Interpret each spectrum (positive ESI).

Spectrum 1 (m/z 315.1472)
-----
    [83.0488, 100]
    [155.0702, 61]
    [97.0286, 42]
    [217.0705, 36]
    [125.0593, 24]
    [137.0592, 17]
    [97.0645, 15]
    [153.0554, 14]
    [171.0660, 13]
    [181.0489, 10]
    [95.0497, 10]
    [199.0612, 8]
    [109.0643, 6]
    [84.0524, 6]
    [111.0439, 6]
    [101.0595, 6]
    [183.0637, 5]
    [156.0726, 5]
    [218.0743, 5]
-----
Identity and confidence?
Best ion formula, uncertain: C15H23O7+. Confidence 0.54. Observed at 6.8 min.
Annotated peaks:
217.0705 C9H13O6+ (C6H10O lost)
199.0612 C9H11O5+ (C6H12O2 lost)
183.0637 C9H11O4+ (C6H12O3 lost)
181.0489 C9H9O4+ (C6H14O3 lost)
171.0660 C8H11O4+ (C7H12O3 lost)
155.0702 C8H11O3+ (C7H12O4 lost)
153.0554 C8H9O3+ (C7H14O4 lost)
137.0592 C8H9O2+ (C7H14O5 lost)
125.0593 C7H9O2+ (C8H14O5 lost)
111.0439 C6H7O2+
109.0643 C7H9O+
101.0595 C5H9O2+
97.0645 C6H9O+
97.0286 C5H5O2+
95.0497 C6H7O+
83.0488 C5H7O+

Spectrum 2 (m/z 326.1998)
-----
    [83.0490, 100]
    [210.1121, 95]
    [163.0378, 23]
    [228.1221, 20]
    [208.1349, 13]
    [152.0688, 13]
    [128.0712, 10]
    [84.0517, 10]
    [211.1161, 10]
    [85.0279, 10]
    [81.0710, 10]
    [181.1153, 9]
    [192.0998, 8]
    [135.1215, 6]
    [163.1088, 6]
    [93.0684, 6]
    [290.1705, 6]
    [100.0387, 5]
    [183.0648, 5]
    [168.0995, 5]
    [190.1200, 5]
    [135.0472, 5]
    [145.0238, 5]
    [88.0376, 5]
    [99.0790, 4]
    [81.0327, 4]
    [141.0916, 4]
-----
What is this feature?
Low-mass fragments fit 81.0710 C6H9+. Candidate ion formulas, none certain: C17H28NO5+ (70% of fragment height). Observed at 6.9 min.

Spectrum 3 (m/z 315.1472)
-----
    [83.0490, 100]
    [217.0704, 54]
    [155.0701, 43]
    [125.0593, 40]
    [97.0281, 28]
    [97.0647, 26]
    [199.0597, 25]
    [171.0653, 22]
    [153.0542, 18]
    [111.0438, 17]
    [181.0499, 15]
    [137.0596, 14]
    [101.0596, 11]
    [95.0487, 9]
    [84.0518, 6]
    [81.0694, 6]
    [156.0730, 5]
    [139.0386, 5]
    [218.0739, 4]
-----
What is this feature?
Best ion formula, uncertain: C15H23O7+. Confidence 0.54. Observed at 6.5 min.
Annotated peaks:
217.0704 C9H13O6+ (C6H10O lost)
199.0597 C9H11O5+ (C6H12O2 lost)
181.0499 C9H9O4+ (C6H14O3 lost)
171.0653 C8H11O4+ (C7H12O3 lost)
155.0701 C8H11O3+ (C7H12O4 lost)
153.0542 C8H9O3+ (C7H14O4 lost)
139.0386 C7H7O3+ (C8H16O4 lost)
137.0596 C8H9O2+ (C7H14O5 lost)
125.0593 C7H9O2+ (C8H14O5 lost)
111.0438 C6H7O2+
101.0596 C5H9O2+
97.0647 C6H9O+
97.0281 C5H5O2+
95.0487 C6H7O+
83.0490 C5H7O+
81.0694 C6H9+

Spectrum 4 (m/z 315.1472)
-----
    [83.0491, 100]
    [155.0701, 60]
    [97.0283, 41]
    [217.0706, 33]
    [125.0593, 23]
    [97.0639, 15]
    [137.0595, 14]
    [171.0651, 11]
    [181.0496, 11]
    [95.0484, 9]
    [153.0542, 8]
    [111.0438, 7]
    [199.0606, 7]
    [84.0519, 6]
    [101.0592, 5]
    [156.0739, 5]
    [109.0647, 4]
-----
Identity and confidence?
Best ion formula, uncertain: C15H23O7+. Confidence 0.54. Observed at 6.8 min.
Annotated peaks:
217.0706 C9H13O6+ (C6H10O lost)
199.0606 C9H11O5+ (C6H12O2 lost)
181.0496 C9H9O4+ (C6H14O3 lost)
171.0651 C8H11O4+ (C7H12O3 lost)
155.0701 C8H11O3+ (C7H12O4 lost)
153.0542 C8H9O3+ (C7H14O4 lost)
137.0595 C8H9O2+ (C7H14O5 lost)
125.0593 C7H9O2+ (C8H14O5 lost)
111.0438 C6H7O2+
109.0647 C7H9O+
101.0592 C5H9O2+
97.0639 C6H9O+
97.0283 C5H5O2+
95.0484 C6H7O+
83.0491 C5H7O+

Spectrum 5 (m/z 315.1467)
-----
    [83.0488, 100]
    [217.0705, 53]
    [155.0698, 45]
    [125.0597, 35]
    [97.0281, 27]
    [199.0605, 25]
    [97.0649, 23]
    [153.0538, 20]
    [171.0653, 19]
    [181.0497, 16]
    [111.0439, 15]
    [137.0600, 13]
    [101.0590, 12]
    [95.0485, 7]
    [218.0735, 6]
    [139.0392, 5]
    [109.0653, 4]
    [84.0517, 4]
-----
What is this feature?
Best ion formula, uncertain: C15H23O7+. Confidence 0.54. Observed at 6.5 min.
Annotated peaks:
217.0705 C9H13O6+ (C6H10O lost)
199.0605 C9H11O5+ (C6H12O2 lost)
181.0497 C9H9O4+ (C6H14O3 lost)
171.0653 C8H11O4+ (C7H12O3 lost)
155.0698 C8H11O3+ (C7H12O4 lost)
153.0538 C8H9O3+ (C7H14O4 lost)
139.0392 C7H7O3+ (C8H16O4 lost)
137.0600 C8H9O2+ (C7H14O5 lost)
125.0597 C7H9O2+ (C8H14O5 lost)
111.0439 C6H7O2+
109.0653 C7H9O+
101.0590 C5H9O2+
97.0649 C6H9O+
97.0281 C5H5O2+
95.0485 C6H7O+
83.0488 C5H7O+

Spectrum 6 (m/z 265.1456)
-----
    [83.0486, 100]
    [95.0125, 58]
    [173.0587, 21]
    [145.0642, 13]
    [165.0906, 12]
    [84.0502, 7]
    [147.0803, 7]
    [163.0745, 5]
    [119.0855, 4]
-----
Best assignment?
Ion C15H21O4+, likely [M+H]+ of C15H20O4; structure open. Confidence 0.84. Observed at 7.0 min.
Annotated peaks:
165.0906 C10H13O2+ (C5H8O2 lost)
163.0745 C10H11O2+ (C5H10O2 lost)
147.0803 C10H11O+ (C5H10O3 lost)
145.0642 C10H9O+ (C5H12O3 lost)
119.0855 C9H11+ (C6H10O4 lost)
95.0125 C5H3O2+ (C10H18O2 lost)
83.0486 C5H7O+ (C10H14O3 lost)

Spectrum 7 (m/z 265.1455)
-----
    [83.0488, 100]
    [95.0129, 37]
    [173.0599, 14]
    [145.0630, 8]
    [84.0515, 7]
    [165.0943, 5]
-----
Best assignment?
Ion C15H21O4+, likely [M+H]+ of C15H20O4; structure open. Confidence 0.84. Observed at 7.0 min.
Annotated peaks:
145.0630 C10H9O+ (C5H12O3 lost)
95.0129 C5H3O2+ (C10H18O2 lost)
83.0488 C5H7O+ (C10H14O3 lost)

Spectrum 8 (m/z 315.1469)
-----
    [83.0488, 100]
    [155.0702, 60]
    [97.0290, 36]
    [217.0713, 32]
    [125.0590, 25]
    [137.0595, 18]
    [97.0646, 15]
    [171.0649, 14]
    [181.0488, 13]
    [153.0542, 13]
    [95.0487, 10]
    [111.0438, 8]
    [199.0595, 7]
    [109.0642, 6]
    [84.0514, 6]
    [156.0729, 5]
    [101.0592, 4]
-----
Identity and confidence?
Best ion formula, uncertain: C15H23O7+. Confidence 0.54. Observed at 6.8 min.
Annotated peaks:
217.0713 C9H13O6+ (C6H10O lost)
199.0595 C9H11O5+ (C6H12O2 lost)
181.0488 C9H9O4+ (C6H14O3 lost)
171.0649 C8H11O4+ (C7H12O3 lost)
155.0702 C8H11O3+ (C7H12O4 lost)
153.0542 C8H9O3+ (C7H14O4 lost)
137.0595 C8H9O2+ (C7H14O5 lost)
125.0590 C7H9O2+ (C8H14O5 lost)
111.0438 C6H7O2+
109.0642 C7H9O+
101.0592 C5H9O2+
97.0646 C6H9O+
97.0290 C5H5O2+
95.0487 C6H7O+
83.0488 C5H7O+

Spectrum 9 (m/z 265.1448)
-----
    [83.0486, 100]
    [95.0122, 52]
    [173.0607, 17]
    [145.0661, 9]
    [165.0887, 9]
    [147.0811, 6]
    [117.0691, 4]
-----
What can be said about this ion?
Ion C15H21O4+, likely [M+H]+ of C15H20O4; structure open. Confidence 0.84. Observed at 7.0 min.
Annotated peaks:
147.0811 C10H11O+ (C5H10O3 lost)
117.0691 C9H9+ (C6H12O4 lost)
95.0122 C5H3O2+ (C10H18O2 lost)
83.0486 C5H7O+ (C10H14O3 lost)

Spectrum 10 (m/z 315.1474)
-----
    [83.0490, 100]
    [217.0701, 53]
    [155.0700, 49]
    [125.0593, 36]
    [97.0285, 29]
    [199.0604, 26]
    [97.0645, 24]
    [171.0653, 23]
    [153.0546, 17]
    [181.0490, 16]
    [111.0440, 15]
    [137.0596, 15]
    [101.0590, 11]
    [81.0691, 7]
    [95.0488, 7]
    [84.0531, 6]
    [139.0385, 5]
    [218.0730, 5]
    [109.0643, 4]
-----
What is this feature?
Best ion formula, uncertain: C15H23O7+. Confidence 0.54. Observed at 6.5 min.
Annotated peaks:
217.0701 C9H13O6+ (C6H10O lost)
199.0604 C9H11O5+ (C6H12O2 lost)
181.0490 C9H9O4+ (C6H14O3 lost)
171.0653 C8H11O4+ (C7H12O3 lost)
155.0700 C8H11O3+ (C7H12O4 lost)
153.0546 C8H9O3+ (C7H14O4 lost)
139.0385 C7H7O3+ (C8H16O4 lost)
137.0596 C8H9O2+ (C7H14O5 lost)
125.0593 C7H9O2+ (C8H14O5 lost)
111.0440 C6H7O2+
109.0643 C7H9O+
101.0590 C5H9O2+
97.0645 C6H9O+
97.0285 C5H5O2+
95.0488 C6H7O+
83.0490 C5H7O+
81.0691 C6H9+

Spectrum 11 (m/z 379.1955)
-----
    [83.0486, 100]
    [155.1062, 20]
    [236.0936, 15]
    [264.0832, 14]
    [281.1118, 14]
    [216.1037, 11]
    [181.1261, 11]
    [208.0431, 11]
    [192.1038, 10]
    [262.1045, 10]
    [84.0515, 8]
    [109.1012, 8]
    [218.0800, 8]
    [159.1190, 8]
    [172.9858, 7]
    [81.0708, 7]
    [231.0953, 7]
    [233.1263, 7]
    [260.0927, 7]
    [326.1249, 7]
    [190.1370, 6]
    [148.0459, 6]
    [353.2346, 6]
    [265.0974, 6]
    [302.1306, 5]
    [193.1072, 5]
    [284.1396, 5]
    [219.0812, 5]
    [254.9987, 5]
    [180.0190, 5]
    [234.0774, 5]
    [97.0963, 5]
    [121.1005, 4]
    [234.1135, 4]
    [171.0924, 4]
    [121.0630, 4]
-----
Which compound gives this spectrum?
Low-mass fragments fit 109.1012 C8H13+, 81.0708 C6H9+. Observed at 6.6 min.

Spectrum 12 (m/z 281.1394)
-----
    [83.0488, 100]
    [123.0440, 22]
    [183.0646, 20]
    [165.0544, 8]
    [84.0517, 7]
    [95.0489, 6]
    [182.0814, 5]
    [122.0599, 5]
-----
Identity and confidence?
Ion C15H21O5+, likely [M+H]+ of C15H20O5; structure open. Confidence 0.81. Observed at 7.0 min.
Annotated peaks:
183.0646 C9H11O4+ (C6H10O lost)
165.0544 C9H9O3+ (C6H12O2 lost)
123.0440 C7H7O2+ (C8H14O3 lost)
95.0489 C6H7O+ (C9H14O4 lost)
83.0488 C5H7O+ (C10H14O4 lost)

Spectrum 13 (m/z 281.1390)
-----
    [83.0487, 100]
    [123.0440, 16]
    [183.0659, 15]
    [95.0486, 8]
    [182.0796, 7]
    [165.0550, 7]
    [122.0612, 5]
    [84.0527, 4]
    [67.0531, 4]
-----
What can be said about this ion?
Ion C15H21O5+, likely [M+H]+ of C15H20O5; structure open. Confidence 0.81. Observed at 7.1 min.
Annotated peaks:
183.0659 C9H11O4+ (C6H10O lost)
165.0550 C9H9O3+ (C6H12O2 lost)
123.0440 C7H7O2+ (C8H14O3 lost)
95.0486 C6H7O+ (C9H14O4 lost)
83.0487 C5H7O+ (C10H14O4 lost)
67.0531 C5H7+

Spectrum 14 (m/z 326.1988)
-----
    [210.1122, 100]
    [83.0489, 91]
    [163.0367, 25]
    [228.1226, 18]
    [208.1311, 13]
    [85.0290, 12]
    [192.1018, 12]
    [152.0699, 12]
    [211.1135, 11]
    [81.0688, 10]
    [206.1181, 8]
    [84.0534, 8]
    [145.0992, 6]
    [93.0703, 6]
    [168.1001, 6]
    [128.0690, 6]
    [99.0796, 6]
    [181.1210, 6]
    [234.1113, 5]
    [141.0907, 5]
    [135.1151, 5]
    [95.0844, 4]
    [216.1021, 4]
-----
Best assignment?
Best ion formula, uncertain: C17H28NO5+. This spectrum alone may not be enough to confirm it. Confidence 0.62. Observed at 6.9 min.
Annotated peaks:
228.1226 C11H18NO4+ (C6H10O lost)
210.1122 C11H16NO3+ (C6H12O2 lost)
208.1311 C12H18NO2+ (C5H10O3 lost)
206.1181 C12H16NO2+ (C5H12O3 lost)
192.1018 C11H14NO2+ (C6H14O3 lost)
181.1210 C11H17O2+ (C6H11NO3 lost)
168.1001 C9H14NO2+ (C8H14O3 lost)
152.0699 C8H10NO2+ (C9H18O3 lost)
141.0907 C8H13O2+ (C9H15NO3 lost)
135.1151 C10H15+ (C7H13NO5 lost)
128.0690 C6H10NO2+ (C11H18O3 lost)
99.0796 C6H11O+
95.0844 C7H11+
93.0703 C7H9+
85.0290 C4H5O2+
83.0489 C5H7O+
81.0688 C6H9+

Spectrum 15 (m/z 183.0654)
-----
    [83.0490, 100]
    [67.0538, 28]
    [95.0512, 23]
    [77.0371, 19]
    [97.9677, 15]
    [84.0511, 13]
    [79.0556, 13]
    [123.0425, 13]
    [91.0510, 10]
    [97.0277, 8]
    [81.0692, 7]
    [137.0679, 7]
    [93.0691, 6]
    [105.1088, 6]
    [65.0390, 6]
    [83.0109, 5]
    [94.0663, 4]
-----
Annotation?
Neutral losses: C2H4O2 to 123.0425. Candidate ion formulas, none certain: C9H11O4+ (50% of fragment height). If right, neutral C9H10O4, [M+H]+. If C9H11O4+: peaks explained: 123.0425 C7H7O2+, 97.0277 C5H5O2+, 93.0691 C7H9+, 83.0490 C5H7O+, 81.0692 C6H9+, 77.0371 C6H5+, 67.0538 C5H7+, 65.0390 C5H5+. Observed at 7.0 min.

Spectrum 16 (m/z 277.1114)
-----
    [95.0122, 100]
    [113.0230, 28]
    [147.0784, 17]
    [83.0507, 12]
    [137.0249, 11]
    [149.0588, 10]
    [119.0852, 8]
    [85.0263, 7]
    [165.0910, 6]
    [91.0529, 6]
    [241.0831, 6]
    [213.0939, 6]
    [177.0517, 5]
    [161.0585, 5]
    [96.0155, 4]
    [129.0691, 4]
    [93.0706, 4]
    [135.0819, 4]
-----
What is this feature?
Ion C15H17O5+, likely [M+H]+ of C15H16O5; structure open. This scan alone may not settle the call. Confidence 0.80. Observed at 6.8 min.
Annotated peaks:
241.0831 C15H13O3+ (2 H2O lost)
165.0910 C10H13O2+ (C5H4O3 lost)
161.0585 C10H9O2+ (C5H8O3 lost)
149.0588 C9H9O2+ (C6H8O3 lost)
129.0691 C10H9+ (C5H8O5 lost)
119.0852 C9H11+ (C6H6O5 lost)
113.0230 C5H5O3+ (C10H12O2 lost)
95.0122 C5H3O2+ (C10H14O3 lost)
93.0706 C7H9+ (C8H8O5 lost)
91.0529 C7H7+ (C8H10O5 lost)

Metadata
Organisms in the study include: Myoporeae, Eremophila, Bontia daphnoides, Myoporum
MS platform: micrOTOF-Q II
Material: leaf extract
Data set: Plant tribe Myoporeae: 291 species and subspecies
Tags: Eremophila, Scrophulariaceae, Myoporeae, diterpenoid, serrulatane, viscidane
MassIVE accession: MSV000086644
